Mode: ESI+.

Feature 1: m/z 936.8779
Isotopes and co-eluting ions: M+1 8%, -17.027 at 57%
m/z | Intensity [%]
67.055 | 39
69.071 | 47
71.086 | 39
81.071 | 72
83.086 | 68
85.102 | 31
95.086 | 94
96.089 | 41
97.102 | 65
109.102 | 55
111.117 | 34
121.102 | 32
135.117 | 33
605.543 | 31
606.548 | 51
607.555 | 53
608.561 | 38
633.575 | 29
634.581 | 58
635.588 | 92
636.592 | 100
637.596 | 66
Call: By mass alone: 111.117 C8H15+, 109.102 C8H13+, 97.102 C7H13+, 95.086 C7H11+, 85.102 C6H13+, 83.086 C6H11+, 81.071 C6H9+, 71.086 C5H11+, 69.071 C5H9+, 67.055 C5H7+. Eluted at 23.6 min. Energy setting: 27.5.

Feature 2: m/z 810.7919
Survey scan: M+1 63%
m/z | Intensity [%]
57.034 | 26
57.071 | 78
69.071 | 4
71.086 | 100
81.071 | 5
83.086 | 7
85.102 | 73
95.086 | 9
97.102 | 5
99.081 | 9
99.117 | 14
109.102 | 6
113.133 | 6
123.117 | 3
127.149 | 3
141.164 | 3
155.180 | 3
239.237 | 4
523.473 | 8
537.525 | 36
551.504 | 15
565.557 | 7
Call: Ion C51H104NO5+, likely [M+NH4]+ of C51H100O5; structure open. Likely class: Glycerolipids. Estimated probability 0.89. Eluted at 23.6 min. Energy setting: 27.5.
Assigned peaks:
- 565.557 = C37H73O3+
- 537.525 = C35H69O3+
- 113.133 = C8H17+
- 109.102 = C8H13+
- 99.117 = C7H15+
- 99.081 = C6H11O+
- 97.102 = C7H13+
- 95.086 = C7H11+
- 85.102 = C6H13+
- 83.086 = C6H11+
- 81.071 = C6H9+
- 71.086 = C5H11+
- 69.071 = C5H9+
- 57.071 = C4H9+
- 57.034 = C3H5O+

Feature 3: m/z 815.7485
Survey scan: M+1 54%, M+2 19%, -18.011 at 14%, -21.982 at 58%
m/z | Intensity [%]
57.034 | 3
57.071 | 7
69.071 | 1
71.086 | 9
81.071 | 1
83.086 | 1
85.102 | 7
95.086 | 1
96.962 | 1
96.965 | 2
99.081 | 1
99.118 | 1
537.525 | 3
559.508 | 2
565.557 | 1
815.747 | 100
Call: Ion formula probably C51H100NaO5+. Eluted at 23.5 min. Energy setting: 27.5.
Assigned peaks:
- 815.747 = C51H100NaO5+ (precursor)
- 565.557 = C37H73O3+
- 559.508 = C35H68NaO3+
- 537.525 = C35H69O3+
- 99.118 = C7H15+
- 99.081 = C6H11O+
- 95.086 = C7H11+
- 85.102 = C6H13+
- 83.086 = C6H11+
- 81.071 = C6H9+
- 71.086 = C5H11+
- 69.071 = C5H9+
- 57.071 = C4H9+
- 57.034 = C3H5O+

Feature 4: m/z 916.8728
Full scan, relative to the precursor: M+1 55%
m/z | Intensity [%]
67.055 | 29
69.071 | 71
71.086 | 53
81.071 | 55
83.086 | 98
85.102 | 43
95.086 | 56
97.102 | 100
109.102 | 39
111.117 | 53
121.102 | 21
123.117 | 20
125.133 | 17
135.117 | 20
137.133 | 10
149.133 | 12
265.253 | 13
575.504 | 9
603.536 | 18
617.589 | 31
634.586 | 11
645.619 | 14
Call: Ion formula probably C59H114NO5+. Eluted at 23.7 min. Energy setting: 27.5.
Assigned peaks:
- 645.619 = C43H81O3+
- 617.589 = C41H77O3+
- 603.536 = C39H71O4+
- 575.504 = C37H67O4+
- 265.253 = C18H33O+
- 125.133 = C9H17+
- 111.117 = C8H15+
- 109.102 = C8H13+
- 97.102 = C7H13+
- 95.086 = C7H11+
- 85.102 = C6H13+
- 83.086 = C6H11+
- 81.071 = C6H9+
- 71.086 = C5H11+
- 69.071 = C5H9+
- 67.055 = C5H7+

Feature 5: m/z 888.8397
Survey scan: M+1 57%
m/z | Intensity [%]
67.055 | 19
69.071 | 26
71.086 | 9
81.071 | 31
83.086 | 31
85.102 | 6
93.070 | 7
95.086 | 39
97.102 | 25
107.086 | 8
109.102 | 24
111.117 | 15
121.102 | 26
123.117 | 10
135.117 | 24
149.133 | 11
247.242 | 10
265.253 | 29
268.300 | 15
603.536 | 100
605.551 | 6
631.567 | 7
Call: Ion formula probably C57H110NO5+. Eluted at 23.7 min. Energy setting: 27.5.
Assigned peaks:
- 631.567 = C41H75O4+
- 605.551 = C39H73O4+
- 603.536 = C39H71O4+
- 268.300 = C18H38N+
- 265.253 = C18H33O+
- 247.242 = C18H31+
- 111.117 = C8H15+
- 109.102 = C8H13+
- 107.086 = C8H11+
- 97.102 = C7H13+
- 95.086 = C7H11+
- 93.070 = C7H9+
- 85.102 = C6H13+
- 83.086 = C6H11+
- 81.071 = C6H9+
- 71.086 = C5H11+
- 69.071 = C5H9+
- 67.055 = C5H7+

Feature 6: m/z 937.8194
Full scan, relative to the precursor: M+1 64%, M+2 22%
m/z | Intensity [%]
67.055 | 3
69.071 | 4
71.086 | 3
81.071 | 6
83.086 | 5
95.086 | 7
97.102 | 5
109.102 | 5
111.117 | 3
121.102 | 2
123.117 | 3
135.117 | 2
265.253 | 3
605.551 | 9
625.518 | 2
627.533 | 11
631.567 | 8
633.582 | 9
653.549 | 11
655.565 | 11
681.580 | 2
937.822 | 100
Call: Ion C59H110NaO6+, likely [M+Na]+ of C59H110O6; structure open. Likely class: Glycerolipids. Estimated probability 0.88. Eluted at 23.5 min. Energy setting: 27.5.
Assigned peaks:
- 937.822 = C59H110NaO6+ (precursor)
- 655.565 = C41H76NaO4+
- 653.549 = C41H74NaO4+
- 627.533 = C39H72NaO4+
- 625.518 = C39H70NaO4+
- 265.253 = C18H33O+
- 111.117 = C8H15+
- 109.102 = C8H13+
- 97.102 = C7H13+
- 95.086 = C7H11+
- 83.086 = C6H11+
- 81.071 = C6H9+
- 71.086 = C5H11+
- 69.071 = C5H9+
- 67.055 = C5H7+

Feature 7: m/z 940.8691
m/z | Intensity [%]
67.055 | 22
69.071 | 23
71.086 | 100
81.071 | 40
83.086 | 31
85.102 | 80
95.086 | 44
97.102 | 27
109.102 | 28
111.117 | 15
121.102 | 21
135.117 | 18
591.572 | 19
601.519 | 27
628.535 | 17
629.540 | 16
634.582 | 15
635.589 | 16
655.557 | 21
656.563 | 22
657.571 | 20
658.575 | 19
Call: Ion formula probably C61H114NO5+. Estimated probability 0.69. The spectrum may be mixed. Eluted at 23.5 min. Energy setting: 27.5.
Assigned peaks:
- 657.571 = C42H75NO4+•
- 656.563 = C42H74NO4+
- 655.557 = C42H73NO4+•
- 634.582 = C40H76NO4+
- 629.540 = C40H71NO4+•
- 628.535 = C40H70NO4+
- 591.572 = C39H75O3+
- 111.117 = C8H15+
- 109.102 = C8H13+
- 97.102 = C7H13+
- 95.086 = C7H11+
- 85.102 = C6H13+
- 83.086 = C6H11+
- 81.071 = C6H9+
- 71.086 = C5H11+
- 69.071 = C5H9+
- 67.055 = C5H7+

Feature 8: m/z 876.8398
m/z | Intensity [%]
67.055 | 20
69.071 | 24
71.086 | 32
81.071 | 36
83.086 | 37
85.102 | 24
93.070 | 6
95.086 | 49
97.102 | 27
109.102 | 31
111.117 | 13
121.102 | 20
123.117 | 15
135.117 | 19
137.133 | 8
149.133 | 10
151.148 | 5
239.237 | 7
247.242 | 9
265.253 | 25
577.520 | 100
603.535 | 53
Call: Ion C56H110NO5+, likely [M+NH4]+ of C56H106O5; structure open. Likely class: Glycerolipids. A better scan would help confirm this. Estimated probability 0.85. The spectrum may be mixed. Eluted at 23.6 min. Energy setting: 27.5.
Assigned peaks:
- 577.520 = C37H69O4+
- 247.242 = C18H31+
- 239.237 = C16H31O+
- 151.148 = C11H19+
- 111.117 = C8H15+
- 109.102 = C8H13+
- 97.102 = C7H13+
- 95.086 = C7H11+
- 93.070 = C7H9+
- 85.102 = C6H13+
- 83.086 = C6H11+
- 81.071 = C6H9+
- 71.086 = C5H11+
- 69.071 = C5H9+
- 67.055 = C5H7+

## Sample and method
Organism: Homo sapiens
Mass spectrometer: Thermo Q Exactive Orbitrap
Study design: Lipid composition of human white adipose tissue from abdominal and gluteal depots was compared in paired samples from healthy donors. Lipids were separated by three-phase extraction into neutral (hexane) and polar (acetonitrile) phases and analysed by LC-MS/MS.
Extract: hexane phase (neutral lipids)
Clinical group: healthy
Material: adipose tissue
Sample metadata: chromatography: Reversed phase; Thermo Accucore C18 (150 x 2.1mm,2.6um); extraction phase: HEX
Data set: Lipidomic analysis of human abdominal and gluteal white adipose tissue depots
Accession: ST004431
